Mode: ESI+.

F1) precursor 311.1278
major (> 30 %): [296.1046 [C18H16O4+•]	311.1264 [C19H19O4+ (precursor)]]
moderate (10–30 %): [279.1001]
minor (≤ 10 %): [115.0121	121.1011 [C9H13+]	276.0985]
Annotation: Ion C19H19O4+, likely [M+H]+ of C19H18O4; structure open. It comes off at 233 s.
Possible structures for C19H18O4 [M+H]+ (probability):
  COc1ccc(-c2cc(OC)c3c(C)oc(C)c3c(=O)c2)cc1 (11%)
  something else (89%)

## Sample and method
Instrument: Q Exactive
Preparation in this study: Natural product library plates analysed by LC-MS/MS, Q Exactive, positive ionisation mode.
Method: Q Exactive, positive mode
Material: natural product library plate
Dataset: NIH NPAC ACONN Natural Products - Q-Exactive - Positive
